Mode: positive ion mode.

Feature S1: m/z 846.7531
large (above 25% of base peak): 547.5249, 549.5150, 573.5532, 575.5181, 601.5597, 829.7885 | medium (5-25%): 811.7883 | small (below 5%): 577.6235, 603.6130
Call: Ion formula C53H100NO6+; adduct and structure open. A better scan would help confirm this. Eluted at 27.3 min.

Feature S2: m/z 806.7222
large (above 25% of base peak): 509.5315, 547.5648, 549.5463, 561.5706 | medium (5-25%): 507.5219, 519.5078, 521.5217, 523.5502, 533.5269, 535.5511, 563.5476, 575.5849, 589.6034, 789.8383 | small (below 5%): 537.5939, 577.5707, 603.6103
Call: Best ion formula, uncertain: C50H96NO6+. Eluted at 27.1 min.

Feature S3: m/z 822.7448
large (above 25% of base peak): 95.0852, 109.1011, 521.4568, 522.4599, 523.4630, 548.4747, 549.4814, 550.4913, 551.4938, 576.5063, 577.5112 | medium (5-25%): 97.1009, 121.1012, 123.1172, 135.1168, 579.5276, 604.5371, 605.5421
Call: Ion formula C51H98NO6+; adduct and structure open. What was isolated is the M+2 isotope of that ion. Eluted at 27.2 min.

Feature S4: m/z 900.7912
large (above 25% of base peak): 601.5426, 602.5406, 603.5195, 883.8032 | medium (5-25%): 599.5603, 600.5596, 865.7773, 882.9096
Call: Best ion formula, uncertain: C57H104NO6+. What was isolated is the M+2 isotope of that ion. Eluted at 27.4 min.

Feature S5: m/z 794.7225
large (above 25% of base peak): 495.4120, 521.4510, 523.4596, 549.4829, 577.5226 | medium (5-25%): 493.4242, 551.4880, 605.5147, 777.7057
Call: Ion formula C49H96NO6+; adduct and structure open. Some main peaks are unassigned, so the spectrum may be mixed. Eluted at 27.3 min.

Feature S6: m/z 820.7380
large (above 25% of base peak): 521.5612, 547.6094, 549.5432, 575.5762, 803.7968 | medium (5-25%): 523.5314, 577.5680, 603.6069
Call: Best ion formula, uncertain: C51H98NO6+. A better scan would help confirm this. Eluted at 27.2 min.

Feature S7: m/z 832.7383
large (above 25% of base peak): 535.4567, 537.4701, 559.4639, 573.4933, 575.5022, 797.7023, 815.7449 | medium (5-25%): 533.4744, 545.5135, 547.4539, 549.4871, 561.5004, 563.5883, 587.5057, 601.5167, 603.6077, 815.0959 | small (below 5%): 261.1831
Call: Ion formula C52H98NO6+; adduct and structure open. Eluted at 27.2 min.

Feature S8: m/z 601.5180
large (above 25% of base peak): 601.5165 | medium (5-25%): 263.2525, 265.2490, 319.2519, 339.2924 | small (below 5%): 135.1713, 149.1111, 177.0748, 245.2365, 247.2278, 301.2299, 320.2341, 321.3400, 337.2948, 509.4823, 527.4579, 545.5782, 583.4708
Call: Best ion formula, uncertain: C39H69O4+. A better scan would help confirm this. Eluted at 27.3 min.

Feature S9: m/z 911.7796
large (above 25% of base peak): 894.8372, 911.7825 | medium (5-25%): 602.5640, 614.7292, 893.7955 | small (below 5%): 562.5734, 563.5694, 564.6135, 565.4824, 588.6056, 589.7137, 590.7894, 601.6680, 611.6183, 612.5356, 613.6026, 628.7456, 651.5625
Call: Best ion formula, uncertain: C57H103N2O6+. This ion alone may not settle the call. Eluted at 27.1 min.

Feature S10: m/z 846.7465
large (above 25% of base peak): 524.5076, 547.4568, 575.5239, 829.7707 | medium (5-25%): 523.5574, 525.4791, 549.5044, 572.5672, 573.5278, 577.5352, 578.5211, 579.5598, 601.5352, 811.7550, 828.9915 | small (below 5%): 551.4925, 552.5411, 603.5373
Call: Best ion formula, uncertain: C53H98NO6+. What was isolated is the M+2 isotope of that ion. Eluted at 27.1 min.

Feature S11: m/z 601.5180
large (above 25% of base peak): 95.0853 [C7H11+], 109.1011 [C8H13+], 121.1012 [C9H13+], 135.1169 [C10H15+], 601.5189 [C39H69O4+ precursor] | medium (5-25%): 93.0696 [C7H9+], 97.1009 [C7H13+], 107.0854 [C8H11+], 111.1167 [C8H15+], 123.1168 [C9H15+], 133.1012 [C10H13+], 137.1326 [C10H17+], 149.1325 [C11H17+], 161.1326 [C12H17+], 163.1482 [C12H19+], 247.2421 [C18H31+], 263.2372 [C18H31O+], 265.2527 [C18H33O+]
Call: Best ion formula, uncertain: C39H69O4+. Eluted at 27.3 min.

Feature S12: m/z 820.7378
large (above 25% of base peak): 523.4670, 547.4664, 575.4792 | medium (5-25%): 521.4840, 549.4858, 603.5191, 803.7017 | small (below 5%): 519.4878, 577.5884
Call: Ion formula C51H98NO6+; adduct and structure open. Eluted at 27.3 min.

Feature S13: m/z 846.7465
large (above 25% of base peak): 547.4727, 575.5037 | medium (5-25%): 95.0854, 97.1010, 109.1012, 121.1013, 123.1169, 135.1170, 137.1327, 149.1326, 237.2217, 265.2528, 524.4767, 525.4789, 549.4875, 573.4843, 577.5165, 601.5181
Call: Best ion formula, uncertain: C53H98NO6+. Eluted at 27.1 min.

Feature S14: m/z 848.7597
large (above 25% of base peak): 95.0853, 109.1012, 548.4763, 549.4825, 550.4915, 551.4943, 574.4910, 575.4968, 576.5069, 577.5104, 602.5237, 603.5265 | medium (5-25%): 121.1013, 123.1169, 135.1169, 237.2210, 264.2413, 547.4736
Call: Ion formula C53H100NO6+; adduct and structure open. What was isolated is the M+2 isotope of that ion. Eluted at 27.3 min.

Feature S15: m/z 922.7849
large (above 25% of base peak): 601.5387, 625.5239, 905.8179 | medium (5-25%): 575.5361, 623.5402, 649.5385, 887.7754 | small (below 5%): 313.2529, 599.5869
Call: Best ion formula, uncertain: C59H104NO6+. A better scan would help confirm this. Eluted at 27.2 min.

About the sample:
Species: Homo sapiens
Acquired on: LTQ Velos ETD
Study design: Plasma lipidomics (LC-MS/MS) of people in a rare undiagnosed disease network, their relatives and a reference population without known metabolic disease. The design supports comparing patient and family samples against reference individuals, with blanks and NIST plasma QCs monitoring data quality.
Method: LC-MS/MS lipidomics positive mode
Clinical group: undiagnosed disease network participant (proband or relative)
Material: blood plasma
Project: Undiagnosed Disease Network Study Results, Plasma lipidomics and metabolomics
